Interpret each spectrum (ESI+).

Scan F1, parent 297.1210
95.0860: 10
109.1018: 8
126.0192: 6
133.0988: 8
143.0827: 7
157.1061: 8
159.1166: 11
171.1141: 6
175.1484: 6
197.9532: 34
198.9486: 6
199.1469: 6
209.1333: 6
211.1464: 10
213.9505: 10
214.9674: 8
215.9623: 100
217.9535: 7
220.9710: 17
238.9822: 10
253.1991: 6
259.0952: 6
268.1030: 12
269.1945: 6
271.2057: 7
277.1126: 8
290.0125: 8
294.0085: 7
Low-mass fragments fit 159.1166 C12H15+, 95.0860 C7H11+. No formula scored well. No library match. Elutes at 255 s.

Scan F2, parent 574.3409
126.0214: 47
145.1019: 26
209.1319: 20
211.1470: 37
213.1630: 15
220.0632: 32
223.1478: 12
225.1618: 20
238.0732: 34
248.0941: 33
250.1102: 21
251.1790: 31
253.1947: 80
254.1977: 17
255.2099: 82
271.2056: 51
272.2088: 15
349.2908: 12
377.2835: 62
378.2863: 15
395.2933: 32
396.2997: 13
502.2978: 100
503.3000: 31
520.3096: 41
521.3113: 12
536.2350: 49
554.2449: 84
C29H52NO8S+; most likely C29H51NO8S as [M+H]+. No structure assigned. Class: Steroids and steroid derivatives. A better scan would help confirm this. Elutes at 257 s.
Candidates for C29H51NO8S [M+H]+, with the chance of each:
CC(CCC(O)C(C)C1CCC2C3C(O)CC4CC(O)CCC4(C)C3CC(O)C12C)C(=O)NCCS(=O)(=O)O (in silico) 0.12
something else 0.88
Peak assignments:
520.3096 C29H46NO5S+
502.2978 C29H44NO4S+
395.2933 C27H39O2+
377.2835 C27H37O+
349.2908 C23H41S+
271.2056 C19H27O+
255.2099 C19H27+
253.1947 C19H25+
251.1790 C19H23+
250.1102 C10H20NO4S+
248.0941 C10H18NO4S+
238.0732 C8H16NO5S+
223.1478 C17H19+
220.0632 C8H14NO4S+
213.1630 C16H21+
211.1470 C16H19+
209.1319 C16H17+
145.1019 C11H13+
126.0214 C2H8NO3S+

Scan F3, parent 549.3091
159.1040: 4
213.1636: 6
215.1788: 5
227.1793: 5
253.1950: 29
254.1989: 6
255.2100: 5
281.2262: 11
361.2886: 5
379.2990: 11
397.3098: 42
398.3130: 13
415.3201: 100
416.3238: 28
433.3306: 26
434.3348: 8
The ion is C27H49O9S+. A better scan would help confirm this. Elutes at 259 s.

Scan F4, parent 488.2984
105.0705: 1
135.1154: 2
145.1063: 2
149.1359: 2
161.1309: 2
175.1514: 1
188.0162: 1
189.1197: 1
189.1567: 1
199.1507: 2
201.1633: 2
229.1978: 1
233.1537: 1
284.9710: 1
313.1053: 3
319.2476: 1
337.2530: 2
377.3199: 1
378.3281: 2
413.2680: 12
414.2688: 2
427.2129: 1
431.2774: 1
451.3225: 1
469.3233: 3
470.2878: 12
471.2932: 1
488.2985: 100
[M+Na]+ of C26H43NO6; a weak lead is glycocholic acid, CC(CCC(=O)NCC(=O)O)C1CCC2C3C(O)CC4CC(O)CCC4(C)C3CC(O)C12C or something close to it. Class: Steroids and steroid derivatives. Elutes at 271 s.
Peak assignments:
488.2985 C26H43NNaO6+ precursor
470.2878 C26H41NNaO5+
413.2680 C26H37O4+
337.2530 C24H33O+
319.2476 C17H35O5+
233.1537 C15H21O2+
201.1633 C15H21+
188.0162 C4H7NNaO6+
105.0705 C8H9+

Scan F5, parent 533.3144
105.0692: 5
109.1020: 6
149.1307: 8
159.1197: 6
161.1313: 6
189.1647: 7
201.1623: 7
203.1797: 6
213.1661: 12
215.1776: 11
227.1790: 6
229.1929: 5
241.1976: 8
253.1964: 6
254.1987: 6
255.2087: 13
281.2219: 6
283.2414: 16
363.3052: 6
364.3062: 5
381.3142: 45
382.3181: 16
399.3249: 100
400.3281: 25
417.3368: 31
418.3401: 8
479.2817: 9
The ion is C27H49O8S+. A better scan would help confirm this. Much of the strong signal is not assigned to this ion. Elutes at 283 s.

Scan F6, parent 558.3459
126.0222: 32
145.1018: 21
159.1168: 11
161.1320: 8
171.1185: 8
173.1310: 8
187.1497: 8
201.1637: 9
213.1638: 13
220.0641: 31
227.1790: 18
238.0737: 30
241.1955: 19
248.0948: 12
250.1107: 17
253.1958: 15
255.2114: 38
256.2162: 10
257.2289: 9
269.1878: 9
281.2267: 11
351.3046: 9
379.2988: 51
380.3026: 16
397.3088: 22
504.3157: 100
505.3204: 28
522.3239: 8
The ion is C29H52NO7S+. Class: Steroids and steroid derivatives. Elutes at 287 s.
Peak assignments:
522.3239 C29H48NO5S+
397.3088 C27H41O2+
379.2988 C27H39O+
351.3046 C26H39+
281.2267 C21H29+
257.2289 C16H33S+
255.2114 C19H27+
253.1958 C19H25+
250.1107 C10H20NO4S+
248.0948 C10H18NO4S+
241.1955 C18H25+
238.0737 C8H16NO5S+
227.1790 C17H23+
220.0641 C8H14NO4S+
213.1638 C16H21+
201.1637 C15H21+
161.1320 C12H17+
159.1168 C12H15+
145.1018 C11H13+
126.0222 C2H8NO3S+

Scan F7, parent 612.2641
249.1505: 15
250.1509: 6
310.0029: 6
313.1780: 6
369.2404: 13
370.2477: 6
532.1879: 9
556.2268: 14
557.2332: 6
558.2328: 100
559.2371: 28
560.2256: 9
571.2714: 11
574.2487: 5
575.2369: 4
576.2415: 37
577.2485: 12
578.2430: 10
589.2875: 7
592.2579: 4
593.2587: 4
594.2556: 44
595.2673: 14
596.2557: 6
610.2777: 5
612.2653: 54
Neutral losses: 2 H2O to 576.2415, 3 H2O to 558.2328. No formula scored well. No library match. Elutes at 288 s.

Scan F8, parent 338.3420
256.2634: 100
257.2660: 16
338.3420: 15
Likely N-cyclohexylhexadecanamide, CCCCCCCCCCCCCCCC(=O)NC1CCCCC1 or a close isomer (C22H43NO, [M+H]+). Class: Fatty Acyls. Elutes at 485 s.
Candidates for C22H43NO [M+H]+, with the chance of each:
N-cyclohexylhexadecanamide, CCCCCCCCCCCCCCCC(=O)NC1CCCCC1 0.74
something else 0.26
Peak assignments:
338.3420 C22H44NO+ precursor
256.2634 C16H34NO+

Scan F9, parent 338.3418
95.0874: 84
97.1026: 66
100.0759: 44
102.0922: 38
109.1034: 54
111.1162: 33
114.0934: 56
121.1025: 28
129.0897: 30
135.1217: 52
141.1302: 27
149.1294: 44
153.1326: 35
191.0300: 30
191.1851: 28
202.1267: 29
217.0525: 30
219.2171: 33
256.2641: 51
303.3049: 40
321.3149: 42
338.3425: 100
The ion is C22H44NO+. Much of the strong signal is not assigned to this ion. Elutes at 531 s.

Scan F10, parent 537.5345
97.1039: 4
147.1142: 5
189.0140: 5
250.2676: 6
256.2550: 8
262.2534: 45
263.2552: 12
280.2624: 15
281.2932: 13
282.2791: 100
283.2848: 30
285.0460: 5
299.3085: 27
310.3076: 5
[M+H]+ of C34H68N2O2; a weak lead is N-[2-(hexadecanoylamino)ethyl]hexadecanamide, CCCCCCCCCCCCCCCC(=O)NCCNC(=O)CCCCCCCCCCCCCCC or something close to it. Class: Fatty Acyls. A better scan would help confirm this. Elutes at 538 s.
Candidates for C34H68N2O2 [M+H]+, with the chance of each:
N-[2-(hexadecanoylamino)ethyl]hexadecanamide, CCCCCCCCCCCCCCCC(=O)NCCNC(=O)CCCCCCCCCCCCCCC 0.53
something else 0.47
Peak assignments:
282.2791 C18H36NO+
280.2624 C18H34NO+
262.2534 C18H32N+

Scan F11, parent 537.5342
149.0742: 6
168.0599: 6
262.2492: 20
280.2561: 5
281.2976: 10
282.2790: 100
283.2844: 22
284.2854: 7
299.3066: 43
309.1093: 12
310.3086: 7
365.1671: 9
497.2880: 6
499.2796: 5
[M+H]+ of C34H68N2O2; a weak lead is N-[2-(hexadecanoylamino)ethyl]hexadecanamide, CCCCCCCCCCCCCCCC(=O)NCCNC(=O)CCCCCCCCCCCCCCC or something close to it. Class: Fatty Acyls. A better scan would help confirm this. Elutes at 541 s.
Candidates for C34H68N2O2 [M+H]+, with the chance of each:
N-[2-(hexadecanoylamino)ethyl]hexadecanamide, CCCCCCCCCCCCCCCC(=O)NCCNC(=O)CCCCCCCCCCCCCCC 0.53
something else 0.47
Peak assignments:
282.2790 C18H36NO+

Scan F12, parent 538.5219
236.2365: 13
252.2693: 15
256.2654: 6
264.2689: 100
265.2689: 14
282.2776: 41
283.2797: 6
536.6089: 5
Probably Cer 34:1;O2, C34H67NO3, as [M+H]+. Elutes at 560 s.
Peak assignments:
264.2689 C18H34N+
252.2693 C17H34N+
236.2365 C16H30N+

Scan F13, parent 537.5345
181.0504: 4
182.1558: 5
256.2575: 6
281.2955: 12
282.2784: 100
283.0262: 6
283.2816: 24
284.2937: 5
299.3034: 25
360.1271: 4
[M+H]+ of C34H68N2O2; a weak lead is N-[2-(hexadecanoylamino)ethyl]hexadecanamide, CCCCCCCCCCCCCCCC(=O)NCCNC(=O)CCCCCCCCCCCCCCC or something close to it. A better scan would help confirm this. Elutes at 569 s.
Candidates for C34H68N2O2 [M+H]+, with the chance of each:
N-[2-(hexadecanoylamino)ethyl]hexadecanamide, CCCCCCCCCCCCCCCC(=O)NCCNC(=O)CCCCCCCCCCCCCCC 0.70
something else 0.30
Peak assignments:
284.2937 C18H38NO+
282.2784 C18H36NO+
281.2955 C18H37N2+

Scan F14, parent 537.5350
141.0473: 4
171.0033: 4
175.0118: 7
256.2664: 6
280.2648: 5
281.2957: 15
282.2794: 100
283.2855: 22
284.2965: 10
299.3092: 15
[M+H]+ of C34H68N2O2; a weak lead is N-[2-(hexadecanoylamino)ethyl]hexadecanamide, CCCCCCCCCCCCCCCC(=O)NCCNC(=O)CCCCCCCCCCCCCCC or something close to it. Class: Fatty Acyls. Elutes at 573 s.
Candidates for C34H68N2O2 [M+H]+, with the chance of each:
N-[2-(hexadecanoylamino)ethyl]hexadecanamide, CCCCCCCCCCCCCCCC(=O)NCCNC(=O)CCCCCCCCCCCCCCC 0.51
something else 0.49
Peak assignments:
282.2794 C18H36NO+
281.2957 C18H37N2+

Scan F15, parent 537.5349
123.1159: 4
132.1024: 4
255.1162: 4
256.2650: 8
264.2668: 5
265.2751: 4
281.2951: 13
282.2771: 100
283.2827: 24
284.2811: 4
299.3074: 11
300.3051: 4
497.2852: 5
The ion is C34H69N2O2+. A better scan would help confirm this. Elutes at 574 s.

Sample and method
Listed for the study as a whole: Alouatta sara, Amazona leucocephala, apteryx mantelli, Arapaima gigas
MS platform: maXis
Method: Kinetex Polar C18, qTOF maXis, positive mode
Extract: methanol, 6x diluted
Dataset: FB-IIN-GNPS Bile acids animal extracts 88 pos
Tags: bile acids, animal extract
